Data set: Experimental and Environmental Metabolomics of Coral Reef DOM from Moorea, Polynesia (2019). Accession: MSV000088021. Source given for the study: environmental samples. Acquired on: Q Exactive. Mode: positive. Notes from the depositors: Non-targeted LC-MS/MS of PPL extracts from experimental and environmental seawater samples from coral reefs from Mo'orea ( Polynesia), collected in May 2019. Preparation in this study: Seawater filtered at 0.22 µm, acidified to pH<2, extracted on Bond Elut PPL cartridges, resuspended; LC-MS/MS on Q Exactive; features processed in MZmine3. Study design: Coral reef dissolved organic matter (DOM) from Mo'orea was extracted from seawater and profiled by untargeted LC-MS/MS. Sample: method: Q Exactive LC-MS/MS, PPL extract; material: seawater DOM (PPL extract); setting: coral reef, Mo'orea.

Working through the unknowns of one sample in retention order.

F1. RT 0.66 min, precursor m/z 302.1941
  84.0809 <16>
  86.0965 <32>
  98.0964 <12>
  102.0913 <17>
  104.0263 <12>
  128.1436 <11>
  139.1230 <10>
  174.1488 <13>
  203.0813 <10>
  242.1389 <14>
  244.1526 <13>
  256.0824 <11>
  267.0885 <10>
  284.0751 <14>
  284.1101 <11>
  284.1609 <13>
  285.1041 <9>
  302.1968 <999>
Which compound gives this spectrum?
Small ions: 174.1488 C9H20NO2+, 139.1230 C8H15N2+, 128.1436 C8H18N+, 102.0913 C5H12NO+, 98.0964 C6H12N+, 86.0965 C5H12N+, 84.0809 C5H10N+. Commonly read as 86.0965 (leucine or isoleucine immonium), 84.0809 (lysine or pipecolate immonium), though other structures fit.

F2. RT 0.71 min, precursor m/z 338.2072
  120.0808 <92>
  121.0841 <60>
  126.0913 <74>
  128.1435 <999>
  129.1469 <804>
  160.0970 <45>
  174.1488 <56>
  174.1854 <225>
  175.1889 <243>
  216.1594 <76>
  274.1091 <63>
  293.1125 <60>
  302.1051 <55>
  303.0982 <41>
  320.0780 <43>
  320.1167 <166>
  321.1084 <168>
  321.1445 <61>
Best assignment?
Small ions: 174.1854 C10H24NO+, 174.1488 C9H20NO2+, 128.1435 C8H18N+, 126.0913 C7H12NO+, 120.0808 C8H10N+.

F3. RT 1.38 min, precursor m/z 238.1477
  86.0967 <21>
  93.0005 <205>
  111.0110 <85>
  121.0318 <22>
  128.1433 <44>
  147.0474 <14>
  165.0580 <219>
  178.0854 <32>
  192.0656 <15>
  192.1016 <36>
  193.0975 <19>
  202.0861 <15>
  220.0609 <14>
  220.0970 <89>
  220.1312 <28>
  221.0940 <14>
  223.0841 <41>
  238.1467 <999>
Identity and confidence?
Probably not a sample metabolite as such: calcium adduct ion, CaC12H24NO+.

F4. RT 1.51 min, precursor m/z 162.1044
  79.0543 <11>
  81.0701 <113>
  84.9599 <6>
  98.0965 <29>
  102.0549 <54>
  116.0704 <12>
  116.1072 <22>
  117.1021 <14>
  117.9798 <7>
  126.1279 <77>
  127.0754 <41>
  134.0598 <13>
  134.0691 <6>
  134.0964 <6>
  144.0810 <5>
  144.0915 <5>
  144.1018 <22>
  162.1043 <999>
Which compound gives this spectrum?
C8H17ClN+; most likely C8H16ClN as [M+H]+. No structure assigned.
Peak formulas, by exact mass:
m/z 81.0701 C6H9+ (C2H8ClN lost)
m/z 98.0965 C6H12N+ (C2H5Cl lost)
m/z 126.1279 C8H16N+ (HCl lost)
m/z 162.1043 C8H17ClN+ (precursor)

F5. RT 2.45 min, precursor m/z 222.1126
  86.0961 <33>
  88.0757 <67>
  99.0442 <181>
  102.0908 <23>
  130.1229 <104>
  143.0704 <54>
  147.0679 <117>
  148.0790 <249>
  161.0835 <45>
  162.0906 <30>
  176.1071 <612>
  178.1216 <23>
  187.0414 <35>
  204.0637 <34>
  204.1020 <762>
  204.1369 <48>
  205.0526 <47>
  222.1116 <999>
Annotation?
C12H16NO3+; most likely C12H15NO3 as [M+H]+. No structure assigned.
Peak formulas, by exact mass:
m/z 86.0961 C5H12N+ (C7H4O3 lost)
m/z 88.0757 C4H10NO+ (C8H6O2 lost)
m/z 99.0442 C5H7O2+ (C7H9NO lost)
m/z 143.0704 C7H11O3+ (C5H5N lost)
m/z 147.0679 C9H9NO+•
m/z 176.1071 C11H14NO+ (CH2O2 lost)
m/z 204.1020 C12H14NO2+ (H2O lost)
m/z 222.1116 C12H16NO3+ (precursor)

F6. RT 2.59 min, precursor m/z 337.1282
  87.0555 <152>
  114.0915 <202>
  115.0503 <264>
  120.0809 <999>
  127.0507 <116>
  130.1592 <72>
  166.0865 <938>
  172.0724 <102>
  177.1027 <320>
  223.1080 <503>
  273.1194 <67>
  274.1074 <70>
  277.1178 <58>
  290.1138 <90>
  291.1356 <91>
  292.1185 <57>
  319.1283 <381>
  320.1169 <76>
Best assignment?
Small ions: 166.0865 C9H12NO2+, 130.1592 C8H20N+, 127.0507 C5H7N2O2+, 120.0809 C8H10N+, 115.0503 C4H7N2O2+, 114.0915 C6H12NO+, 87.0555 C3H7N2O+. Commonly read as 120.0809 (phenylalanine immonium), though other structures fit.

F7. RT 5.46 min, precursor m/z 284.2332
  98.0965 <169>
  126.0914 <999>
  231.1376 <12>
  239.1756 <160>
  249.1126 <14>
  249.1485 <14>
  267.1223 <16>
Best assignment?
Neutral losses: C2H7N to 239.1756. Candidate ion formulas, none certain: C15H30N3O2+ 0.72. If right, neutral C15H29N3O2, [M+H]+. Under C15H30N3O2+: main product ions: 239.1756 C13H23N2O2+, 126.0914 C7H12NO+, 98.0965 C6H12N+.

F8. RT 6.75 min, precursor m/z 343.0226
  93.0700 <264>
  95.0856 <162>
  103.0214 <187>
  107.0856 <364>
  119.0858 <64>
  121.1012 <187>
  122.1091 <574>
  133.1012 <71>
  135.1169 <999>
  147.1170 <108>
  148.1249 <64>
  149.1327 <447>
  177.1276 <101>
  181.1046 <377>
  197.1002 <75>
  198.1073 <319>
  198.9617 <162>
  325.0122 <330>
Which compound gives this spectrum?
Neutral losses: H2O to 325.0122. Small ions: 135.1169 C10H15+, 133.1012 C10H13+, 121.1012 C9H13+, 119.0858 C9H11+, 107.0856 C8H11+, 95.0856 C7H11+, 93.0700 C7H9+.

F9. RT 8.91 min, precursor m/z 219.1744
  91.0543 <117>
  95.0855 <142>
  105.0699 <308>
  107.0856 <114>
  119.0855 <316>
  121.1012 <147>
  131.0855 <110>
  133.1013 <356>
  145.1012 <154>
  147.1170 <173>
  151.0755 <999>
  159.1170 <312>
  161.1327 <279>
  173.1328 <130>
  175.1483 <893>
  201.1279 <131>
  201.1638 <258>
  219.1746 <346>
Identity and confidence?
The ion is C15H23O+.
Peak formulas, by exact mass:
m/z 91.0543 C7H7+ (C8H16O lost)
m/z 95.0855 C7H11+ (C8H12O lost)
m/z 105.0699 C8H9+ (C7H14O lost)
m/z 107.0856 C8H11+ (C7H12O lost)
m/z 119.0855 C9H11+ (C6H12O lost)
m/z 121.1012 C9H13+ (C6H10O lost)
m/z 131.0855 C10H11+ (C5H12O lost)
m/z 133.1013 C10H13+ (C5H10O lost)
m/z 145.1012 C11H13+ (C4H10O lost)
m/z 147.1170 C11H15+ (C4H8O lost)
m/z 159.1170 C12H15+ (C3H8O lost)
m/z 161.1327 C12H17+ (C3H6O lost)
m/z 173.1328 C13H17+ (C2H6O lost)
m/z 175.1483 C13H19+ (C2H4O lost)
m/z 201.1638 C15H21+ (H2O lost)
m/z 219.1746 C15H23O+ (precursor)

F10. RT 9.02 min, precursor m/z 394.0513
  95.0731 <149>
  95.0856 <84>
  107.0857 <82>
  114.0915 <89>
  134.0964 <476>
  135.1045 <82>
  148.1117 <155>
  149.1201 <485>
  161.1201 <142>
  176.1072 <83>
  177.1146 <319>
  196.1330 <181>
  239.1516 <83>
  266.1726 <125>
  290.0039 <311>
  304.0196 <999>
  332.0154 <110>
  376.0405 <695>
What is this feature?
Tentative composition C18H17ClNO5S+.
Peak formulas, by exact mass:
m/z 95.0856 C7H11+
m/z 107.0857 C8H11+
m/z 114.0915 C6H12NO+
m/z 134.0964 C9H12N+
m/z 148.1117 C10H14N+
m/z 176.1072 C11H14NO+
m/z 290.0039 C14H9ClNO2S+ (C4H8O3 lost)
m/z 304.0196 C15H11ClNO2S+ (C3H6O3 lost)
m/z 332.0154 C16H11ClNO3S+ (C2H6O2 lost)
m/z 376.0405 C18H15ClNO4S+ (H2O lost)

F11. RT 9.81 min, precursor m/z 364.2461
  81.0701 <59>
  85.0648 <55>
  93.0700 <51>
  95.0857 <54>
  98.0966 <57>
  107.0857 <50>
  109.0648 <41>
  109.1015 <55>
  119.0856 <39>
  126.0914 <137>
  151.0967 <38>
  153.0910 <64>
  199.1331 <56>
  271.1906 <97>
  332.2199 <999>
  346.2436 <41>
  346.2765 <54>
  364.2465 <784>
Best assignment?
Neutral losses: CH4O to 332.2199. Small ions: 126.0914 C7H12NO+, 109.1015 C8H13+, 98.0966 C6H12N+, 95.0857 C7H11+, 93.0700 C7H9+, 85.0648 C5H9O+, 81.0701 C6H9+. Candidate ion formulas, none certain: C19H35NNaO4+ 0.09.

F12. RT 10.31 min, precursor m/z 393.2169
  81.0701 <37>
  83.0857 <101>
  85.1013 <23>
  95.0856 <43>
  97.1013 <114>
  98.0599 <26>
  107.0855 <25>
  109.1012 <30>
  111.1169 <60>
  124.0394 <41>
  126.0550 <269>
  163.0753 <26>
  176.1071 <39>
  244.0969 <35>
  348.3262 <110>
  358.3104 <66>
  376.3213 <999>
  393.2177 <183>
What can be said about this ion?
Small ions: 126.0550 C6H8NO2+, 111.1169 C8H15+, 97.1013 C7H13+, 83.0857 C6H11+.

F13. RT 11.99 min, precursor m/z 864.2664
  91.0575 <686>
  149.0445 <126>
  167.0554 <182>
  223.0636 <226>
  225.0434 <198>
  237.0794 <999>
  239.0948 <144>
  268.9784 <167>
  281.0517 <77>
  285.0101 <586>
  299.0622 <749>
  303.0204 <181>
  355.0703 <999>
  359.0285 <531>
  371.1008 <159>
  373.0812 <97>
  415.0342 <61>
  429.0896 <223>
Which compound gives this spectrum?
Reads as siloxane background ion.

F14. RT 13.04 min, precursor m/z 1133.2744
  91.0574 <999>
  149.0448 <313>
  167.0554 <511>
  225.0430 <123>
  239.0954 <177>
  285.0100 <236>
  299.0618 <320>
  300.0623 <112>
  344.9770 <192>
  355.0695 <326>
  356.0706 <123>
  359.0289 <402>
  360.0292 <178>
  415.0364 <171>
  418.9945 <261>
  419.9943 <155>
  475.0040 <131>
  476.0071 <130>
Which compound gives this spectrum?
Reads as siloxane background ion.
